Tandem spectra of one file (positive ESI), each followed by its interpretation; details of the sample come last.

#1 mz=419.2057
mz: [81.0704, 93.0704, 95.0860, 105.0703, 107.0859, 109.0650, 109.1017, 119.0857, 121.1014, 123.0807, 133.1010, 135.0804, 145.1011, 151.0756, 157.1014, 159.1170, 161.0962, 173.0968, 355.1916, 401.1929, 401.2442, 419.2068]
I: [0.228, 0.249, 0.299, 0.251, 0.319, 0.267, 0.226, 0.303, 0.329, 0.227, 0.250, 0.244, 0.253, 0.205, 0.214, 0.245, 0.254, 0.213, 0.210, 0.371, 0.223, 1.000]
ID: C23H31O7+; most likely C23H30O7 as [M+H]+. No structure assigned. Observed at 8.1 min.
Peak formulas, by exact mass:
- 81.0704 C6H9+
- 93.0704 C7H9+
- 95.0860 C7H11+
- 105.0703 C8H9+
- 107.0859 C8H11+
- 109.0650 C7H9O+
- 109.1017 C8H13+
- 119.0857 C9H11+
- 151.0756 C9H11O2+
- 355.1916 C22H27O4+ (CH2O2 + H2O lost)
- 419.2068 C23H31O7+ precursor

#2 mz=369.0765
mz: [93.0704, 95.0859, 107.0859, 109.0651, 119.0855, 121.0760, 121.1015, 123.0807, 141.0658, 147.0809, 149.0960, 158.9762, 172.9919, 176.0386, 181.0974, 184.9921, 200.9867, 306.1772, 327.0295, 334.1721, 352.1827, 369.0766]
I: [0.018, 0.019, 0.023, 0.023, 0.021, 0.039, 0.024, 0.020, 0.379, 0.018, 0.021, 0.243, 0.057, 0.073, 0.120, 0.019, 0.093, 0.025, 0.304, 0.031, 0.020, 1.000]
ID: C17H19Cl2N2O3+; most likely C17H18Cl2N2O3 as [M+H]+. No structure assigned. Observed at 7.7 min.
Peak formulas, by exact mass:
- 93.0704 C7H9+
- 95.0859 C7H11+
- 107.0859 C8H11+
- 109.0651 C7H9O+
- 119.0855 C9H11+
- 121.0760 C7H9N2+
- 141.0658 C6H9N2O2+
- 147.0809 C10H11O+
- 158.9762 C7H5Cl2+
- 172.9919 C8H7Cl2+
- 176.0386 C11H9Cl+•
- 181.0974 C9H13N2O2+
- 184.9921 C9H7Cl2+
- 200.9867 C9H7Cl2O+
- 327.0295 C14H13Cl2N2O3+ (C3H6 lost)
- 369.0766 C17H19Cl2N2O3+ precursor

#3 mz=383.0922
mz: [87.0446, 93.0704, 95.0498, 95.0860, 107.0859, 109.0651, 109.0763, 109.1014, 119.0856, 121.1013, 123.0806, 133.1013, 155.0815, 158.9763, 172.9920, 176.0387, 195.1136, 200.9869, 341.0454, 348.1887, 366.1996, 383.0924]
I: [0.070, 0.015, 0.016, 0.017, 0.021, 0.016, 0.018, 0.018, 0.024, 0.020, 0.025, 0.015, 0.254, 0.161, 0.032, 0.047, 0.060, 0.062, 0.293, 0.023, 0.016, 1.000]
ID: C18H21Cl2N2O3+; most likely C18H20Cl2N2O3 as [M+H]+. No structure assigned. Observed at 7.9 min.
Peak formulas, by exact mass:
- 87.0446 C4H7O2+
- 93.0704 C7H9+
- 95.0498 C6H7O+
- 95.0860 C7H11+
- 107.0859 C8H11+
- 109.0651 C7H9O+
- 109.0763 C6H9N2+
- 109.1014 C8H13+
- 119.0856 C9H11+
- 155.0815 C7H11N2O2+
- 158.9763 C7H5Cl2+
- 172.9920 C8H7Cl2+
- 176.0387 C11H9Cl+•
- 195.1136 C10H15N2O2+
- 200.9869 C9H7Cl2O+
- 341.0454 C15H15Cl2N2O3+ (C3H6 lost)
- 383.0924 C18H21Cl2N2O3+ precursor

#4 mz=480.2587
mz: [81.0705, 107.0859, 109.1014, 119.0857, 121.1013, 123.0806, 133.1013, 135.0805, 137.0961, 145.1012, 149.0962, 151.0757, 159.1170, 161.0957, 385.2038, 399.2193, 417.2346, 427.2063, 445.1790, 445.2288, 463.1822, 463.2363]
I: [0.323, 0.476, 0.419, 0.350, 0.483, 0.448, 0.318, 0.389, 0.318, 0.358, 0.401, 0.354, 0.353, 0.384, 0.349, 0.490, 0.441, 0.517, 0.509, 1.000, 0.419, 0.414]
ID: C25H38NO8+; most likely C25H34O8 as [M+NH4]+. No structure assigned. Observed at 8.1 min.
Peak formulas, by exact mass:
- 81.0705 C6H9+
- 107.0859 C8H11+
- 109.1014 C8H13+
- 119.0857 C9H11+
- 137.0961 C9H13O+
- 151.0757 C9H11O2+

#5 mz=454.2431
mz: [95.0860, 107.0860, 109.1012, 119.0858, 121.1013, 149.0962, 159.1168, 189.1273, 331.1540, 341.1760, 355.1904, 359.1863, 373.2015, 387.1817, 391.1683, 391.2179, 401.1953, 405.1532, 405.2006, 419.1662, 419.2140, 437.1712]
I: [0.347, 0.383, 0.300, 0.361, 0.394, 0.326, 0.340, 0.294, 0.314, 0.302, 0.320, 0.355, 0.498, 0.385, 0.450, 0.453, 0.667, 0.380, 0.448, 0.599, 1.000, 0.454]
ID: C23H36NO8+; most likely C23H32O8 as [M+NH4]+. No structure assigned. Observed at 7.8 min.
Peak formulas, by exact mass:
- 95.0860 C7H11+
- 107.0860 C8H11+
- 109.1012 C8H13+
- 119.0858 C9H11+
- 189.1273 C13H17O+
- 341.1760 C21H25O4+
- 355.1904 C22H27O4+ (CH9NO4 lost)
- 359.1863 C21H27O5+ (C2H9NO3 lost)
- 373.2015 C22H29O5+ (CH7NO3 lost)
- 401.1953 C23H29O6+ (2 H2O + NH3 lost)

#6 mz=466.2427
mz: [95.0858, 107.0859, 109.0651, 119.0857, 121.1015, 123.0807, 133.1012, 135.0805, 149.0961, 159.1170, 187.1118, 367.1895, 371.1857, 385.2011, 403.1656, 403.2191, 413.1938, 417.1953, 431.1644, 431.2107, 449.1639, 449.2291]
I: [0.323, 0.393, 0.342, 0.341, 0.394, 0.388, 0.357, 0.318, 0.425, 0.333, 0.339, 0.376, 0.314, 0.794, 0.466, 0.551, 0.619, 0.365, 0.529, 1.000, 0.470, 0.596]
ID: C24H36NO8+; most likely C24H32O8 as [M+NH4]+. No structure assigned. Observed at 7.7 min.
Peak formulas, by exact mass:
- 95.0858 C7H11+
- 107.0859 C8H11+
- 109.0651 C7H9O+
- 119.0857 C9H11+
- 187.1118 C13H15O+
- 371.1857 C22H27O5+ (C2H9NO3 lost)
- 385.2011 C23H29O5+ (CH7NO3 lost)

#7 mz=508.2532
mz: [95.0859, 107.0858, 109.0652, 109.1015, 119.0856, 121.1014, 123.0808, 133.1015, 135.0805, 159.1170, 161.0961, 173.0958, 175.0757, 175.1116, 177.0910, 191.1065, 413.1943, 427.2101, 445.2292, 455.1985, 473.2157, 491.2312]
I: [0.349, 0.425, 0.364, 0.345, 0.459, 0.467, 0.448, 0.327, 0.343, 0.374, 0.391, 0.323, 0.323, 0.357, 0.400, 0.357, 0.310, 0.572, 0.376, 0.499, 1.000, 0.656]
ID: C26H38NO9+; most likely C26H34O9 as [M+NH4]+. No structure assigned. Observed at 7.8 min.
Peak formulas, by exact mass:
- 95.0859 C7H11+
- 107.0858 C8H11+
- 109.0652 C7H9O+
- 109.1015 C8H13+
- 119.0856 C9H11+
- 175.0757 C11H11O2+
- 175.1116 C12H15O+
- 177.0910 C11H13O2+
- 191.1065 C12H15O2+

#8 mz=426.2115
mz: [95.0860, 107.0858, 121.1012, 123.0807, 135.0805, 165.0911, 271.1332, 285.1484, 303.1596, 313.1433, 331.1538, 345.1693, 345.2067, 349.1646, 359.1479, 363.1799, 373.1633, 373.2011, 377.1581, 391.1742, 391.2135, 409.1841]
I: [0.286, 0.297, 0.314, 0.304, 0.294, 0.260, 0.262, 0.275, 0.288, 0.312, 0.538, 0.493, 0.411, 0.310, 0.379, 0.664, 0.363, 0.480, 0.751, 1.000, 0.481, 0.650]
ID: C21H32NO8+; most likely C21H28O8 as [M+NH4]+. No structure assigned. Observed at 7.8 min.
Peak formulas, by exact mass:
- 95.0860 C7H11+
- 107.0858 C8H11+
- 165.0911 C10H13O2+
- 285.1484 C18H21O3+
- 303.1596 C18H23O4+
- 313.1433 C19H21O4+
- 331.1538 C19H23O5+ (C2H9NO3 lost)
- 345.1693 C20H25O5+ (CH7NO3 lost)
- 349.1646 C19H25O6+ (C2H7NO2 lost)
- 363.1799 C20H27O6+ (CH5NO2 lost)

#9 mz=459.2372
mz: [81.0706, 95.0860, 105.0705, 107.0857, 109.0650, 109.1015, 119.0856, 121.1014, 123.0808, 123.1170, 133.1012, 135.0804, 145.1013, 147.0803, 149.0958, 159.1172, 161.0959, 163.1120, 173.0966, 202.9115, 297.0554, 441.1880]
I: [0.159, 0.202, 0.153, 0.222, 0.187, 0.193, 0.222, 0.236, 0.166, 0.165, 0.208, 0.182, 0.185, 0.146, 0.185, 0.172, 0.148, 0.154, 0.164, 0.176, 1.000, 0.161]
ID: C26H35O7+; most likely C26H34O7 as [M+H]+. No structure assigned. Observed at 8.3 min.
Peak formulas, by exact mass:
- 81.0706 C6H9+
- 95.0860 C7H11+
- 105.0705 C8H9+
- 107.0857 C8H11+
- 109.0650 C7H9O+
- 109.1015 C8H13+
- 119.0856 C9H11+
- 123.1170 C9H15+
- 147.0803 C10H11O+
- 163.1120 C11H15O+

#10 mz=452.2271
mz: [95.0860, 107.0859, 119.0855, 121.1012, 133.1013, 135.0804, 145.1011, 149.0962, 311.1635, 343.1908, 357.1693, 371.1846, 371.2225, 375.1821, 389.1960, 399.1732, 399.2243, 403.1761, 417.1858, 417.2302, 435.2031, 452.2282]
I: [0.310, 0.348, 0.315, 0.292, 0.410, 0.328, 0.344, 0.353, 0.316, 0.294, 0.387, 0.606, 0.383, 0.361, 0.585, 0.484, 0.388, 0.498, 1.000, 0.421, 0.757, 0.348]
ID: Ion formula C23H34NO8+; adduct and structure open. Observed at 7.8 min.
Peak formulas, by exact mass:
- 95.0860 C7H11+
- 107.0859 C8H11+
- 119.0855 C9H11+
- 311.1635 C20H23O3+
- 343.1908 C21H27O4+
- 357.1693 C21H25O5+ (C2H9NO3 lost)
- 371.1846 C22H27O5+ (CH7NO3 lost)
- 389.1960 C22H29O6+ (CH5NO2 lost)
- 399.2243 C20H33NO7+•
- 403.1761 C22H27O7+ (CH7NO lost)
- 452.2282 C23H34NO8+ precursor

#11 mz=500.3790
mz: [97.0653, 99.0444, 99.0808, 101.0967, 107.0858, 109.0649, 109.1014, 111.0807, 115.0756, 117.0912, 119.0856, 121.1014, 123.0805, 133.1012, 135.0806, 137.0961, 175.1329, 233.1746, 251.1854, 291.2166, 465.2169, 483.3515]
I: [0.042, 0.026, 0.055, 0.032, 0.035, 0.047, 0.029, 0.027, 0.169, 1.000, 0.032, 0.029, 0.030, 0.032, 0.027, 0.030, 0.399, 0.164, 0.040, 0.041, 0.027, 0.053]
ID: [M+NH4]+ of C24H50O9, probably PPG (8), CC(O)COC(C)COC(C)COC(C)COC(C)COC(C)COC(C)COC(C)CO. Likely class: Organooxygen compounds. Observed at 7.8 min.
Ranked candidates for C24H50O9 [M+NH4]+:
- PPG (8), CC(O)COC(C)COC(C)COC(C)COC(C)COC(C)COC(C)COC(C)CO 74%
- OCCCOCCCOCCCOCCCOCCCOCCCOCCCOCCCO 5%
- CC(O)COC(C)COC(C)COC(C)COCC(C)OCC(C)OCC(C)OCC(C)O 4%
- something else 17%
Peak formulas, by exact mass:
- 97.0653 C6H9O+
- 99.0808 C6H11O+
- 109.0649 C7H9O+
- 115.0756 C6H11O2+
- 117.0912 C6H13O2+
- 175.1329 C9H19O3+
- 233.1746 C12H25O4+

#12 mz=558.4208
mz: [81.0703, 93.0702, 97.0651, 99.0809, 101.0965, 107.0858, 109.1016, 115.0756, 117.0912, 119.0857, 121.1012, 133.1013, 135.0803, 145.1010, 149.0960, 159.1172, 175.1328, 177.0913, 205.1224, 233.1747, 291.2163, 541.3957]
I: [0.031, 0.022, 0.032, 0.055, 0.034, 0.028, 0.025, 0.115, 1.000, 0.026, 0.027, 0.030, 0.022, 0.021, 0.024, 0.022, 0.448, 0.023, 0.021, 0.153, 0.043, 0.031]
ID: Tentatively PPG (9), CC(O)COC(C)COC(C)COC(C)COC(C)COC(C)COC(C)COC(C)COC(C)CO (C27H56O10, [M+NH4]+). Likely class: Organooxygen compounds. Observed at 8.4 min.
Ranked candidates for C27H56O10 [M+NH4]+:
- PPG (9), CC(O)COC(C)COC(C)COC(C)COC(C)COC(C)COC(C)COC(C)COC(C)CO 65%
- something else 35%
Peak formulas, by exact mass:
- 99.0809 C6H11O+
- 115.0756 C6H11O2+
- 117.0912 C6H13O2+
- 175.1328 C9H19O3+
- 233.1747 C12H25O4+
- 291.2163 C15H31O5+

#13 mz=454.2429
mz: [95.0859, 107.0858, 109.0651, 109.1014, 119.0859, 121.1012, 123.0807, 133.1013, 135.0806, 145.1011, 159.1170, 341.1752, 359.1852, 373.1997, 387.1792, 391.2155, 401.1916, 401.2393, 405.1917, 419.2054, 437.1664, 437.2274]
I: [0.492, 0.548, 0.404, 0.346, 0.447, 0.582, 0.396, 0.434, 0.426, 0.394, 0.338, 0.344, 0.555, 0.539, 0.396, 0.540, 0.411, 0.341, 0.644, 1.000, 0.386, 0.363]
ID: C23H36NO8+; most likely C23H32O8 as [M+NH4]+. No structure assigned. Observed at 8.4 min.
Peak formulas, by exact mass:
- 95.0859 C7H11+
- 107.0858 C8H11+
- 109.0651 C7H9O+
- 109.1014 C8H13+
- 119.0859 C9H11+
- 341.1752 C21H25O4+
- 359.1852 C21H27O5+ (C2H9NO3 lost)
- 405.1917 C22H29O7+ (CH7NO lost)

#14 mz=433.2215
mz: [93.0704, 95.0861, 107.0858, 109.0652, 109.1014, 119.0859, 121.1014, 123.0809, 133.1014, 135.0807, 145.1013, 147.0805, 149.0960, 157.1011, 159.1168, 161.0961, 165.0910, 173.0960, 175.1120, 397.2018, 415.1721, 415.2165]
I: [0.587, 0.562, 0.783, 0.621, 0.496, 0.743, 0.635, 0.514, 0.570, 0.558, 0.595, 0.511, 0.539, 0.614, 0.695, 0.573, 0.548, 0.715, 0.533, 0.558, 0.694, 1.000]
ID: C24H33O7+; most likely C24H32O7 as [M+H]+. No structure assigned. Observed at 7.7 min.
Peak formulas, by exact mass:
- 93.0704 C7H9+
- 95.0861 C7H11+
- 107.0858 C8H11+
- 109.0652 C7H9O+
- 109.1014 C8H13+
- 119.0859 C9H11+
- 147.0805 C10H11O+
- 165.0910 C10H13O2+
- 175.1120 C12H15O+
- 397.2018 C24H29O5+ (2 H2O lost)

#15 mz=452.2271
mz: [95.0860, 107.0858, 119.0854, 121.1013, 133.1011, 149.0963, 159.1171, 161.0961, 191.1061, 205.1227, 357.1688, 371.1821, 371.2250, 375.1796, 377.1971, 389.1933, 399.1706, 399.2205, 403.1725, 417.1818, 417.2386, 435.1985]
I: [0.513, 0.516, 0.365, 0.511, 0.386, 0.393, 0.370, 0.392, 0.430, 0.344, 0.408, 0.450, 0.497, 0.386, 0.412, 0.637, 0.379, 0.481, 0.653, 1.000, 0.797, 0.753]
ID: C23H34NO8+; most likely C23H30O8 as [M+NH4]+. No structure assigned. Observed at 8.3 min.
Peak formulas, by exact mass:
- 95.0860 C7H11+
- 107.0858 C8H11+
- 119.0854 C9H11+
- 191.1061 C12H15O2+
- 205.1227 C13H17O2+
- 375.1796 C21H27O6+ (C2H7NO2 lost)
- 377.1971 C21H29O6+ (C2H5NO2 lost)

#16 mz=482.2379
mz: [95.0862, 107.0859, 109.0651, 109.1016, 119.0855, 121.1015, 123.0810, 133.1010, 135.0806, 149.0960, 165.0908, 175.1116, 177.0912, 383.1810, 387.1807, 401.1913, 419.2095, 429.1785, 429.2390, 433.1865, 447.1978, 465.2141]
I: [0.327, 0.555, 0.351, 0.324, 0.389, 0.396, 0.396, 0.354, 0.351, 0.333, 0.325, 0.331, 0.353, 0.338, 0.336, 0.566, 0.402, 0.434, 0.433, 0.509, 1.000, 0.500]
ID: C24H36NO9+; most likely C24H32O9 as [M+NH4]+. No structure assigned. Observed at 7.8 min.
Peak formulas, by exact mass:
- 95.0862 C7H11+
- 107.0859 C8H11+
- 109.0651 C7H9O+
- 109.1016 C8H13+
- 119.0855 C9H11+
- 165.0908 C10H13O2+
- 175.1116 C12H15O+
- 177.0912 C11H13O2+
- 387.1807 C22H27O6+ (C2H9NO3 lost)
- 433.1865 C23H29O8+ (CH7NO lost)

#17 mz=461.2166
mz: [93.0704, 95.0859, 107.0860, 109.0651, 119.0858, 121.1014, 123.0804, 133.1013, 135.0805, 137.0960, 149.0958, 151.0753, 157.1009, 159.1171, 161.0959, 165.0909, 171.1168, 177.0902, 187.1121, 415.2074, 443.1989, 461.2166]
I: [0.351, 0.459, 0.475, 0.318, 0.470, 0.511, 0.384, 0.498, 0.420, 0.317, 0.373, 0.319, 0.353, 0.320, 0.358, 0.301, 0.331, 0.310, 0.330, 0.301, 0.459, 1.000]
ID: C25H33O8+; most likely C25H32O8 as [M+H]+. No structure assigned. A better scan would help confirm this. Observed at 8.1 min.
Peak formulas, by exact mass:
- 93.0704 C7H9+
- 95.0859 C7H11+
- 107.0860 C8H11+
- 109.0651 C7H9O+
- 119.0858 C9H11+
- 137.0960 C9H13O+
- 151.0753 C9H11O2+
- 165.0909 C10H13O2+
- 171.1168 C13H15+
- 177.0902 C11H13O2+
- 187.1121 C13H15O+
- 461.2166 C25H33O8+ precursor

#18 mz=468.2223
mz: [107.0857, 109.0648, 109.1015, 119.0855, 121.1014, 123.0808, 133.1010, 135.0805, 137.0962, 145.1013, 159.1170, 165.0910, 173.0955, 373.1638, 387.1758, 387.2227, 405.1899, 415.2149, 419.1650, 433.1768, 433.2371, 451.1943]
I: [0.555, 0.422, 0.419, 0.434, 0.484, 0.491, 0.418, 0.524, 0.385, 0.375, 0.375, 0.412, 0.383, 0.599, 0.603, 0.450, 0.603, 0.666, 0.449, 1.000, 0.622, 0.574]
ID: Ion formula C23H34NO9+; adduct and structure open. A better scan would help confirm this. Observed at 7.7 min.
Peak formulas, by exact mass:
- 107.0857 C8H11+
- 109.0648 C7H9O+
- 109.1015 C8H13+
- 119.0855 C9H11+
- 137.0962 C9H13O+
- 165.0910 C10H13O2+
- 373.1638 C21H25O6+ (C2H9NO3 lost)
- 405.1899 C22H29O7+ (CH5NO2 lost)

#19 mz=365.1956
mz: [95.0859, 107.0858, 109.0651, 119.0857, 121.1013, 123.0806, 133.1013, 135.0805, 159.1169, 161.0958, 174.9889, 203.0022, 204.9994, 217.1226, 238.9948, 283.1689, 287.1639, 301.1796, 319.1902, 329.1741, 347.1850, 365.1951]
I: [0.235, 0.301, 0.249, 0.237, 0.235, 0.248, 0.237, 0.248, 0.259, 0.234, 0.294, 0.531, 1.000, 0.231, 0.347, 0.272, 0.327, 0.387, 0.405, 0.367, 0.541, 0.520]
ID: C20H29O6+; most likely C20H28O6 as [M+H]+. No structure assigned. Observed at 7.8 min.
Peak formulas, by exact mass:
- 95.0859 C7H11+
- 107.0858 C8H11+
- 109.0651 C7H9O+
- 119.0857 C9H11+
- 217.1226 C14H17O2+
- 283.1689 C19H23O2+ (CH6O4 lost)
- 287.1639 C18H23O3+ (C2H6O3 lost)
- 301.1796 C19H25O3+ (CH2O2 + H2O lost)
- 319.1902 C19H27O4+ (CH2O2 lost)
- 329.1741 C20H25O4+ (2 H2O lost)
- 347.1850 C20H27O5+ (H2O lost)
- 365.1951 C20H29O6+ precursor

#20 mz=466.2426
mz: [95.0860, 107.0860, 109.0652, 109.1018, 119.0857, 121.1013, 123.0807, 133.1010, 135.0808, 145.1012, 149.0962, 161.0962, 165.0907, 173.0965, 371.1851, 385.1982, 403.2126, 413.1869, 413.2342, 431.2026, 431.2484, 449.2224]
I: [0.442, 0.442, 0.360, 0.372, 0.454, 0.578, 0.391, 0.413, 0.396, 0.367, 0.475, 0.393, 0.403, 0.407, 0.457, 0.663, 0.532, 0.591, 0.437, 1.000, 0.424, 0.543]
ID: Ion formula C24H36NO8+; adduct and structure open. Observed at 8.3 min.
Peak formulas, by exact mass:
- 95.0860 C7H11+
- 107.0860 C8H11+
- 109.0652 C7H9O+
- 109.1018 C8H13+
- 119.0857 C9H11+
- 165.0907 C10H13O2+
- 371.1851 C22H27O5+ (C2H9NO3 lost)
- 403.2126 C23H31O6+ (CH5NO2 lost)

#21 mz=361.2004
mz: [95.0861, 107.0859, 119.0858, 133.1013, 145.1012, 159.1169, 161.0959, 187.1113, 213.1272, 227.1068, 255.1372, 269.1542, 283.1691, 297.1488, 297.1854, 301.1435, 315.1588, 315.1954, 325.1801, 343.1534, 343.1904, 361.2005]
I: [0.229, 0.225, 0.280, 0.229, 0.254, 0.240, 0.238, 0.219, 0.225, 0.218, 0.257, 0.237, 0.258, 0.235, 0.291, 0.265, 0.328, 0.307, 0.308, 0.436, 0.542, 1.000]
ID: C21H29O5+; most likely C21H28O5 as [M+H]+. No structure assigned. Observed at 8.1 min.
Peak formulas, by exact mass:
- 95.0861 C7H11+
- 107.0859 C8H11+
- 119.0858 C9H11+
- 187.1113 C13H15O+
- 213.1272 C15H17O+
- 227.1068 C15H15O2+
- 255.1372 C17H19O2+
- 269.1542 C18H21O2+ (C3H8O3 lost)
- 283.1691 C19H23O2+ (C2H6O3 lost)
- 297.1488 C19H21O3+ (C2H8O2 lost)
- 297.1854 C20H25O2+ (CH2O2 + H2O lost)
- 301.1435 C18H21O4+ (C3H8O lost)
- 315.1588 C19H23O4+ (C2H6O lost)
- 315.1954 C20H27O3+ (CH2O2 lost)
- 325.1801 C21H25O3+ (2 H2O lost)
- 343.1904 C21H27O4+ (H2O lost)
- 361.2005 C21H29O5+ precursor

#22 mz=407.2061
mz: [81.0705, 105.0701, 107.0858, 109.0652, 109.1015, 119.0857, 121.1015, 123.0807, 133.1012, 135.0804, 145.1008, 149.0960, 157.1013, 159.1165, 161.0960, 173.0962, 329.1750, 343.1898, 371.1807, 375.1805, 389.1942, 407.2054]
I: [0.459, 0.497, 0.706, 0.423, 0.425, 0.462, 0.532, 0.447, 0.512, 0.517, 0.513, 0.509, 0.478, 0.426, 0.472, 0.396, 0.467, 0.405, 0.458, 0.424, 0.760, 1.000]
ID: C22H31O7+; most likely C22H30O7 as [M+H]+. No structure assigned. Observed at 8.2 min.
Peak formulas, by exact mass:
- 81.0705 C6H9+
- 105.0701 C8H9+
- 107.0858 C8H11+
- 109.0652 C7H9O+
- 109.1015 C8H13+
- 119.0857 C9H11+
- 329.1750 C20H25O4+ (C2H6O3 lost)
- 343.1898 C21H27O4+ (CH2O2 + H2O lost)
- 375.1805 C21H27O6+ (CH4O lost)
- 407.2054 C22H31O7+ precursor

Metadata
Source given for the study: environmental samples
Mass spectrometer: Q Exactive
Preparation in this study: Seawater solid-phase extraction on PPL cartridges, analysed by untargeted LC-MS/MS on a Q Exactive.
Extract: PPL solid-phase extraction
Material: coastal sea water DOM
Data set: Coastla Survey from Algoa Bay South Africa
